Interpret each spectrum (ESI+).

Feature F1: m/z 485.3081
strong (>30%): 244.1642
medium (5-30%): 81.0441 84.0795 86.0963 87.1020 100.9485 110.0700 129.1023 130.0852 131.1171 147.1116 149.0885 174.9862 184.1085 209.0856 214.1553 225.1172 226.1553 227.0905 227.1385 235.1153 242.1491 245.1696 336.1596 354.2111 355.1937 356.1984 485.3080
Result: Low-mass fragments fit 147.1116 C6H15N2O2+, 86.0963 C5H12N+, 84.0795 C5H10N+. Retention 0.5 min.

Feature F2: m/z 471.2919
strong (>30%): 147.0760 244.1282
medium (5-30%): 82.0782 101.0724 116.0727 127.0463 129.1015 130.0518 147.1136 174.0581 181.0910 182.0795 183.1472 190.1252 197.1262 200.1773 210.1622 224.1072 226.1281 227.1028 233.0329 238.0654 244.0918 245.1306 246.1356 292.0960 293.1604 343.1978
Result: C21H39N6O6+; most likely C21H38N6O6 as [M+H]+. No structure assigned. This scan alone may not settle the call. Estimated probability 0.88. Retention 0.5 min.
Candidates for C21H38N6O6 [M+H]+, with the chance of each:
0.14 CC(C)C(NC(=O)C(N)CCCCN)C(=O)N1CCCC1C(=O)NC(CCC(N)=O)C(=O)O (in silico)
0.86 none of these
Assigned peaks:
129.1015 = C6H13N2O+
147.0760 = C5H11N2O3+
147.1136 = C6H15N2O2+
181.0910 = C4H13N4O4+
224.1072 = C15H14NO+
244.0918 = C9H14N3O5+
244.1282 = C10H18N3O4+
293.1604 = C14H21N4O3+

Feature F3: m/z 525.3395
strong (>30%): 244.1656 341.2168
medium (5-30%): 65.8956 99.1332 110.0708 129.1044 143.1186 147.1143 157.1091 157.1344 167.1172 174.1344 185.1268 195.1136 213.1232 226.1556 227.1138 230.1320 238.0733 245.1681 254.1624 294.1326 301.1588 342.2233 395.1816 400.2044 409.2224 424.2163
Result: Low-mass fragments fit 157.1344 C8H17N2O+, 143.1186 C7H15N2O+. Retention 0.9 min.

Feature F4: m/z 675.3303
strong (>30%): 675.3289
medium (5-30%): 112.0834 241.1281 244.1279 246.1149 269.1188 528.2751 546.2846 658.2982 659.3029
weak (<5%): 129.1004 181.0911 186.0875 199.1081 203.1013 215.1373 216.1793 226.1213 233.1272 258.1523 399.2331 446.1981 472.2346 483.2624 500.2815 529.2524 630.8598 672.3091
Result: Precursor loses NH3 to 658.2982, C5H7NO3 to 546.2846. Retention 2.6 min.

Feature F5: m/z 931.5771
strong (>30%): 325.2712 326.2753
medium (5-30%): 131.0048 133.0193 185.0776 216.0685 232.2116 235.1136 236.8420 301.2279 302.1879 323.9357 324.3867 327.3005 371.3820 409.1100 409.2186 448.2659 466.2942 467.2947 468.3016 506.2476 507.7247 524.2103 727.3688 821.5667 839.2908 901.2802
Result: Tentative composition C44H89N2O14P2+. This scan alone may not settle the call. Estimated probability 0.82. Retention 6.5 min.
Assigned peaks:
185.0776 = C4H13N2O6+
325.2712 = C20H37O3+
327.3005 = C19H39N2O2+

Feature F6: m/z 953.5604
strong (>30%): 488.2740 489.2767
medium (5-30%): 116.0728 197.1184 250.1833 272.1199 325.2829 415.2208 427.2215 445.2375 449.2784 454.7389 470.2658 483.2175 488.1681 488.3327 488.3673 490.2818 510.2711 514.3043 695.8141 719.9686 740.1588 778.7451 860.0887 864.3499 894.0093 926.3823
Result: Tentatively the lipid LPE 17:1 (C22H44NO7P, [2M+Na]+). Another ion of the same compound would help confirm this. Estimated probability 0.51. Retention 6.6 min.

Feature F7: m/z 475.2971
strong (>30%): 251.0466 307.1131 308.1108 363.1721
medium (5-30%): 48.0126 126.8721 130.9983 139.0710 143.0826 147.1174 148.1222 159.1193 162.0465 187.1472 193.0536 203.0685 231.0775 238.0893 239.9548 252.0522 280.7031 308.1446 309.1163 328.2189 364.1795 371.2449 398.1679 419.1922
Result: Tentative composition C28H44O4P+. Retention 8.3 min.

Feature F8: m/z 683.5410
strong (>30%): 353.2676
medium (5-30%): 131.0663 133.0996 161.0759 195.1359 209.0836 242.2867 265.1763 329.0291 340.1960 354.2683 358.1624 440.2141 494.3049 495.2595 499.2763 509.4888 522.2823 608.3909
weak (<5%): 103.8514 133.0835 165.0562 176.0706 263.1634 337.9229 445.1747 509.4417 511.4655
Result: Ion formula C38H76NaO8+; adduct and structure open. This scan alone may not settle the call. Estimated probability 0.93. Retention 8.4 min.
Assigned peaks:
263.1634 = C16H23O3+
265.1763 = C14H26NaO3+
509.4888 = C33H65O3+

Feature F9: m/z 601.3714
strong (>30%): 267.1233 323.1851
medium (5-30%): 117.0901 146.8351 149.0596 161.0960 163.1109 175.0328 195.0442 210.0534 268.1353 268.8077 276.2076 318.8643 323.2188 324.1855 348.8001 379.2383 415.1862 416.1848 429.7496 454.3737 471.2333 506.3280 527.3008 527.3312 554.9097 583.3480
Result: C35H53O8+; most likely C35H52O8 as [M+H]+. No structure assigned. Class: Benzene and substituted derivatives. This scan alone may not settle the call. Estimated probability 0.73. Retention 8.5 min.
Assigned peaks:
117.0901 = C6H13O2+
149.0596 = C9H9O2+
161.0960 = C11H13O+
163.1109 = C11H15O+
195.0442 = C13H7O2+
267.1233 = C14H19O5+
323.1851 = C18H27O5+
323.2188 = C19H31O4+
471.2333 = C27H35O7+
527.3008 = C31H43O7+ (C4H10O lost)
527.3312 = C32H47O6+ (C3H6O2 lost)

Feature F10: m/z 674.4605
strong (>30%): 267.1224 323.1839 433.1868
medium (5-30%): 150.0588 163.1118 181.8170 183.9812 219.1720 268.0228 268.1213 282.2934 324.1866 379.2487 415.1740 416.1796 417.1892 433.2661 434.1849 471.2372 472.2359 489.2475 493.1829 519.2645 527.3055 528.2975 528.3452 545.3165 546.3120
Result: Likely CC(C)(C)c1cc(CCC(=O)OCC(CO)(CO)COC(=O)CCc2cc(C(C)(C)C)c(O)c(C(C)(C)C)c2)cc(C(C)(C)C)c1O (C39H60O8, [M+NH4]+). Estimated probability 0.75. Retention 8.5 min.
Candidates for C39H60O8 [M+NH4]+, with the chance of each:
0.75 CC(C)(C)c1cc(CCC(=O)OCC(CO)(CO)COC(=O)CCc2cc(C(C)(C)C)c(O)c(C(C)(C)C)c2)cc(C(C)(C)C)c1O
0.25 none of these
Assigned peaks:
163.1118 = C11H15O+
219.1720 = C15H23O+ (*Cc1cc(C(C)(C)C)c(O)c(C(C)(C)C)c1)
267.1224 = C14H19O5+
323.1839 = C18H27O5+
379.2487 = C22H35O5+
417.1892 = C23H29O7+
433.1868 = C23H29O8+
489.2475 = C27H37O8+

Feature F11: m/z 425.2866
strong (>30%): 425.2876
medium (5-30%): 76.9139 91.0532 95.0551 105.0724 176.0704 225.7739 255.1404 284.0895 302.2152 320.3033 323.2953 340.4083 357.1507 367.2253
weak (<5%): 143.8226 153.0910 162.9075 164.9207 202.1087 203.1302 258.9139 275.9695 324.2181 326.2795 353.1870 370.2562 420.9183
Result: Tentative composition C22H42NaO6+. This scan alone may not settle the call. Retention 8.6 min.

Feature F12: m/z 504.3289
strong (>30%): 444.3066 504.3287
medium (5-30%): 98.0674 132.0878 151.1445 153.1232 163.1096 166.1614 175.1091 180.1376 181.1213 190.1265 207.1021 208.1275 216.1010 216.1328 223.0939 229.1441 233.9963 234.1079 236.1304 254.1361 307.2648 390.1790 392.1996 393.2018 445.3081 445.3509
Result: Precursor loses C2H4O2 to 444.3066. Retention 8.8 min.

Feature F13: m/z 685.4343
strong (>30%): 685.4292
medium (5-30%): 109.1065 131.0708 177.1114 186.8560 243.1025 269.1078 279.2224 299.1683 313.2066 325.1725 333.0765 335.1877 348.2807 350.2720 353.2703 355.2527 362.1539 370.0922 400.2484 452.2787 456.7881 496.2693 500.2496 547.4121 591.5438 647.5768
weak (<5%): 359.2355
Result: Ion formula C42H63NaO4P+; adduct and structure open. Another ion of the same compound would help confirm this. Retention 8.8 min.

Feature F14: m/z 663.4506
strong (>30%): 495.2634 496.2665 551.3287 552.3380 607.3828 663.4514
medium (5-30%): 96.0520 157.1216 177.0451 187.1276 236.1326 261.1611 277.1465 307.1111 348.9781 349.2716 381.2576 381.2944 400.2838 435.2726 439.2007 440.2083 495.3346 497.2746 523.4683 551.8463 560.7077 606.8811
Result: Likely Tris(2,4-di-tert-butylphenyl)phosphate, CC(C)(C)c1ccc(OP(=O)(Oc2ccc(C(C)(C)C)cc2C(C)(C)C)Oc2ccc(C(C)(C)C)cc2C(C)(C)C)c(C(C)(C)C)c1 (C42H63O4P, [M+H]+). Retention 9.3 min.

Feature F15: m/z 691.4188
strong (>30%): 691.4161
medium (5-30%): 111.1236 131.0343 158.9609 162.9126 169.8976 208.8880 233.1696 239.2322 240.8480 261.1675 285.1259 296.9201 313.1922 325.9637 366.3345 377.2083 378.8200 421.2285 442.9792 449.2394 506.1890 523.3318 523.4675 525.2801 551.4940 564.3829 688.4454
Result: Tentative composition C40H60NaO8+. Another ion of the same compound would help confirm this. Retention 9.3 min.

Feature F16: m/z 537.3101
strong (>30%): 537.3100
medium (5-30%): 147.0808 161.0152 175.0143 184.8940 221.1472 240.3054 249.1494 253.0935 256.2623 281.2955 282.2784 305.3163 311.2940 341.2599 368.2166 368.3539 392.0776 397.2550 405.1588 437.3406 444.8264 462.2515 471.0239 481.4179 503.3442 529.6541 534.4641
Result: Tentative composition C31H47NaO4P+. Another ion of the same compound would help confirm this. Retention 9.5 min.

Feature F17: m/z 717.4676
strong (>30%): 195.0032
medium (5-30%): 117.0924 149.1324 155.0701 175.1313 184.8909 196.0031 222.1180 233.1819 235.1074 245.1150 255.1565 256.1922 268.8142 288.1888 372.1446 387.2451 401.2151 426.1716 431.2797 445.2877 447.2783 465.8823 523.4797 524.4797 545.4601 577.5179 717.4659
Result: Tentative composition C36H71NaO10P+. Retention 9.6 min.
Assigned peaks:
149.1324 = C11H17+
155.0701 = C8H11O3+
175.1313 = C9H19O3+
445.2877 = C20H46O8P+
577.5179 = C35H70NaO4+
717.4659 = precursor

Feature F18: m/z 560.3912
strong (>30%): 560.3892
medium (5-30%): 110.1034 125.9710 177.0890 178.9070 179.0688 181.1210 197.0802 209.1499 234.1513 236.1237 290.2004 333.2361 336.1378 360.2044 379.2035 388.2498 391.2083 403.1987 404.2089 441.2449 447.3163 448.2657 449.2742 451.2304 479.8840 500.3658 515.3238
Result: Tentative composition C31H55NNaO6+. This scan alone may not settle the call. Estimated probability 0.66. Retention 9.6 min.
Assigned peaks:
181.1210 = C11H17O2+
197.0802 = C10H13O4+
209.1499 = C11H22NaO2+
236.1237 = C11H19NNaO3+
333.2361 = C19H34NaO3+
336.1378 = C15H23NNaO6+
391.2083 = C20H32NaO6+
448.2657 = C23H39NNaO6+
500.3658 = C29H51NNaO4+ (C2H4O2 lost)
560.3892 = precursor

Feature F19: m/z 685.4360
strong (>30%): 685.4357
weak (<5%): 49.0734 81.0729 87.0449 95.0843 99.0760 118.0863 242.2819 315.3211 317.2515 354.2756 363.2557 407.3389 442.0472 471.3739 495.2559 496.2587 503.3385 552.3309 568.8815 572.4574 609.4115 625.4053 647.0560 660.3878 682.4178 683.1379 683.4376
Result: Ion formula C42H63NaO4P+; adduct and structure open. Another ion of the same compound would help confirm this. Retention 9.6 min.

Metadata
Species named by the depositors: Homo sapiens
Instrument: maXis
Preparation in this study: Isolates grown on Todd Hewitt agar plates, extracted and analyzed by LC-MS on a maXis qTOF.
Medium: Todd Hewitt agar
Material: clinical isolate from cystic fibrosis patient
Title: CF Strains Todd Hewitt Agar
